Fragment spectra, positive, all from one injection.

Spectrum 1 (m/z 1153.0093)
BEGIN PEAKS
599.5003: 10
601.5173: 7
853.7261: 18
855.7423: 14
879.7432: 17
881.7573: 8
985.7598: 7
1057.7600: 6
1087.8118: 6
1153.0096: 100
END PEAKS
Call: Likely formula C73H130O8 ([M+NH4]+, ion C73H134NO8+). Retention 11.0 min.

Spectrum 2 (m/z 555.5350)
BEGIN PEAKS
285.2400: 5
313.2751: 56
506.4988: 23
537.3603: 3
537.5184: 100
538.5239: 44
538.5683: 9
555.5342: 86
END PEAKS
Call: The ion is C35H71O4+. This scan alone may not settle the call. Retention 8.4 min.

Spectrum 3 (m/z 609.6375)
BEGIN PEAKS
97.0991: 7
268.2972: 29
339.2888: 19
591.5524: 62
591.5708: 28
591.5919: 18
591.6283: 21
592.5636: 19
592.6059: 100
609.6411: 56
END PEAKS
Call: Best ion formula, uncertain: C40H82NO2+. What was isolated is the M+1 isotope of that ion. Retention 8.9 min.

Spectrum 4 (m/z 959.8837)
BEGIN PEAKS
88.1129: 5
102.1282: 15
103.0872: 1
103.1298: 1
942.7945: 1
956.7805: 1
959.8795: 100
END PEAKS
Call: Best ion formula, uncertain: C61H116NO6+. What was isolated is the M+1 isotope of that ion. Confidence 0.68. Retention 10.4 min.

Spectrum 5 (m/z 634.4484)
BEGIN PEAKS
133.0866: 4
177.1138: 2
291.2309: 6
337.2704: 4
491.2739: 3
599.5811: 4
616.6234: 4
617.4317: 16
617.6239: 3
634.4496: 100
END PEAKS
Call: Best ion formula, uncertain: C33H64NO10+. Retention 8.6 min.

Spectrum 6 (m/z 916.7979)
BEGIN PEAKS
571.4712: 100 C37H63O4+
597.4860: 29
601.5154: 16 C39H69O4+
603.5306: 21 C39H71O4+
617.5122: 57 C39H69O5+
619.4682: 11
619.5220: 12
621.4846: 27
645.4847: 25
899.7355: 53
END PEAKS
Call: Likely formula C57H102O7 ([M+NH4]+, ion C57H106NO7+). This scan alone may not settle the call. Confidence 0.91. Retention 9.6 min.

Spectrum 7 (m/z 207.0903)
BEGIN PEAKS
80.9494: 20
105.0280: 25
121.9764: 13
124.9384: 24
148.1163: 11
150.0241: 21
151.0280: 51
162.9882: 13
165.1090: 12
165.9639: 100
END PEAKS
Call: Likely calcium adduct ion: CaC8H18NONa+. Confidence 0.67. Retention 12.3 min.

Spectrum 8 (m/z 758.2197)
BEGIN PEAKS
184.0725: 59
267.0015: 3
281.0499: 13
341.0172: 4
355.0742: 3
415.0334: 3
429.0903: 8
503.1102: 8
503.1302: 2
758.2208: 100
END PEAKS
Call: Likely siloxane background ion. This scan alone may not settle the call. Confidence 0.93. Retention 8.8 min.

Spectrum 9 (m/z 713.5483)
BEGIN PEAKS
197.0803: 17 C10H13O4+
237.1098: 1
439.3774: 2 C27H51O4+
440.3830: 3
467.4099: 4 C29H55O4+
468.4123: 7
495.4396: 3 C31H59O4+
496.4431: 8
524.4734: 2
713.5499: 100 C48H73O4+ (precursor)
END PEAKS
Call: Best ion formula, uncertain: C48H73O4+. Confidence 0.59. Retention 9.4 min.

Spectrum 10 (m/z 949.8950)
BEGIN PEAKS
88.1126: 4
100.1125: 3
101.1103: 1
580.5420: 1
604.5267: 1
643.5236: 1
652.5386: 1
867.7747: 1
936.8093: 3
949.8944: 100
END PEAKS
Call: Fragments with one fitting formula: 100.1125 C6H14N+, 88.1126 C5H14N+. Retention 10.8 min.

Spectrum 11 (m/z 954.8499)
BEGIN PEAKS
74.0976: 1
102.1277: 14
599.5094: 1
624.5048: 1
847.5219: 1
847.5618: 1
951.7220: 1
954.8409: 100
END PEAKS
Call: Best ion formula, uncertain: C61H112NO6+. Class: Glycerolipids. Confidence 0.81. Retention 10.0 min.

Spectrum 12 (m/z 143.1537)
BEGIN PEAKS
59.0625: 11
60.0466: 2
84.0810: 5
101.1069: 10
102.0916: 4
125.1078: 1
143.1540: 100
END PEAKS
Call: Likely formula C8H18N2 ([M+H]+, ion C8H19N2+). Retention 11.7 min.

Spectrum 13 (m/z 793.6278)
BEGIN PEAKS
184.0724: 1
537.3862: 1
623.4697: 1
651.5331: 2
652.5362: 22 C41H73NaO4+•
652.5820: 1
735.5699: 1
791.0980: 1
793.6309: 100 C49H86NaO6+ (precursor)
END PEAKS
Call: Best ion formula, uncertain: C49H86NaO6+. Retention 9.4 min.

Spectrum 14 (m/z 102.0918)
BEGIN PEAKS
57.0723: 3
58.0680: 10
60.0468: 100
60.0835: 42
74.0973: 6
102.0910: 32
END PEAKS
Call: Best ion formula, uncertain: C5H12NO+. Retention 9.8 min.

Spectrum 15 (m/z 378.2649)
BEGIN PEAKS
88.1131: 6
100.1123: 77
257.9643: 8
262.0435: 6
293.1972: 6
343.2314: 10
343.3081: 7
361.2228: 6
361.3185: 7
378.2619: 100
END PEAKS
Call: Tentative formulas, best first: C22H36NO4+ (score 0.28, explains 39%). Fragments with one fitting formula: 100.1123 C6H14N+, 88.1131 C5H14N+. Retention 12.3 min.

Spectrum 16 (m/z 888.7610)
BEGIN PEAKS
571.4717: 10 C37H63O4+
573.4866: 27 C37H65O4+
575.4990: 9 C37H67O4+
591.4920: 2
597.4830: 3
599.4998: 26 C39H67O4+
601.5199: 4
853.7256: 100 C55H97O6+
871.7349: 14 C55H99O7+
888.7603: 82 C55H102NO7+ (precursor)
END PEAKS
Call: Likely formula C55H98O7 ([M+NH4]+, ion C55H102NO7+). Confidence 0.95. Retention 8.9 min.

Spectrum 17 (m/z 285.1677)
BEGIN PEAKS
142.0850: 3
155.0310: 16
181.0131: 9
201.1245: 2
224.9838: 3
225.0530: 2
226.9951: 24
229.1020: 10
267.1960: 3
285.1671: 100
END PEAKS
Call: Unknown. Retention 11.9 min.

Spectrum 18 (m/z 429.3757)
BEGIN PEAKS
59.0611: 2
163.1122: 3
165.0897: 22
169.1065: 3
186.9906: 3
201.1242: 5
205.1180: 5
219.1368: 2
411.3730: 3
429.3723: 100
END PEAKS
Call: Tentative formulas, best first: C29H49O2+ (score 0.18, explains 32%). Fragments with one fitting formula: 163.1122 C11H15O+, 59.0611 C2H7N2+. Retention 8.8 min.

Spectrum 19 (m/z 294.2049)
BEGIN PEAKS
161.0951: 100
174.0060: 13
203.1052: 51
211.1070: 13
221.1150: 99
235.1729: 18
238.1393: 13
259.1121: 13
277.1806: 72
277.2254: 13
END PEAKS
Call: No annotation. Retention 12.2 min.

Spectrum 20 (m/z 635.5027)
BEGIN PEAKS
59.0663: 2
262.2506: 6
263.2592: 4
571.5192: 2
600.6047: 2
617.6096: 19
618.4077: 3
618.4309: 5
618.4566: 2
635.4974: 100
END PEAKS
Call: The ion is C37H72KO5+. Another ion of the same compound would help confirm this. Retention 8.4 min.

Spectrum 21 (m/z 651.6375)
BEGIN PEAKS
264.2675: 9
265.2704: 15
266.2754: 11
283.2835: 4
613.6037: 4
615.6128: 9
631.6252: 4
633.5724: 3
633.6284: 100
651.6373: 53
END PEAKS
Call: Tentative formulas, best first: C41H83N2O3+ (score 0.86, explains 40%). The first would be C41H82N2O3 as [M+H]+. If C41H83N2O3+: assigned ions: 633.6284 C41H81N2O2+, 264.2675 C18H34N+. Precursor loses H2O to 633.6284. Retention 8.5 min.

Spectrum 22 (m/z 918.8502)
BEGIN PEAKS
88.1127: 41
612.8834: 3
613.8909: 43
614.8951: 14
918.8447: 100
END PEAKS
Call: Best ion formula, uncertain: C58H112NO6+. Retention 10.3 min.

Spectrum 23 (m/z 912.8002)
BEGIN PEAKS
599.5020: 10 C39H67O4+
607.8569: 6
608.8639: 13
609.8663: 14
610.8707: 10
611.8745: 8
613.5169: 9 C40H69O4+
615.5341: 17 C40H71O4+
895.7721: 15 C58H103O6+
912.8004: 100 C58H106NO6+ (precursor)
END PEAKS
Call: Best ion formula, uncertain: C58H106NO6+. Confidence 0.89. Retention 10.4 min.

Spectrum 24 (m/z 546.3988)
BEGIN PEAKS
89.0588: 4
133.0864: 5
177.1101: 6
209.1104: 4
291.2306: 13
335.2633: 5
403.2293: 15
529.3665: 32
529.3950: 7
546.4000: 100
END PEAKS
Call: Best ion formula, uncertain: C29H56NO8+. Retention 8.4 min.

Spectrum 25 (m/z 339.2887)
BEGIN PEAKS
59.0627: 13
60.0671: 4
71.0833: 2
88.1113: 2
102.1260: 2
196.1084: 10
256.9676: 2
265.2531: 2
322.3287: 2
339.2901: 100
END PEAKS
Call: Fragments with one fitting formula: 88.1113 C5H14N+. Retention 8.5 min.

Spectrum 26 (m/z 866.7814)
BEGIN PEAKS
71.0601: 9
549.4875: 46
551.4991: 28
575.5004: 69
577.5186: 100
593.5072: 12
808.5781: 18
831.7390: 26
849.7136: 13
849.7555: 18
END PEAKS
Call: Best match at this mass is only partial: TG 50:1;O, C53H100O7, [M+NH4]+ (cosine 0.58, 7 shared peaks). Precursor loses NH3 to 849.7555, H2O + NH3 to 831.7390. Fragments with one fitting formula: 71.0601 C3H7N2+. Retention 9.4 min.

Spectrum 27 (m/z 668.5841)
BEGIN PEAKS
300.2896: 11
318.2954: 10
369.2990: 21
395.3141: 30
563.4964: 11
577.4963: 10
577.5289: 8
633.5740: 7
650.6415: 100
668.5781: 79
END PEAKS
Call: Best ion formula, uncertain: C40H78NO6+. Retention 8.7 min.

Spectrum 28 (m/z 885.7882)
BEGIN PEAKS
527.4856: 1 C36H63O2+
538.5264: 1
601.5184: 11 C39H69O4+
603.5318: 18 C39H71O4+
605.5505: 2 C39H73O4+
626.5186: 1
629.5502: 1 C41H73O4+
867.7776: 4 C57H103O5+
868.7789: 2
885.7896: 100 C57H105O6+ (precursor)
END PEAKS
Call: Best ion formula, uncertain: C57H105O6+. Retention 10.6 min.

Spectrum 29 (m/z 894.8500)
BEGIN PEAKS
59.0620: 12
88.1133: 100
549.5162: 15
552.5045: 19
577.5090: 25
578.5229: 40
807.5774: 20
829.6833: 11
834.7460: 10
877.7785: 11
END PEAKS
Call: The ion is C56H112NO6+. This scan alone may not settle the call. Retention 10.5 min.

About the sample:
Source: Mus musculus
This injection: genotype: mdx/mTR mutant; health: muscular dystrophy model; method: positive mode; material: tibialis anterior skeletal muscle
Dataset: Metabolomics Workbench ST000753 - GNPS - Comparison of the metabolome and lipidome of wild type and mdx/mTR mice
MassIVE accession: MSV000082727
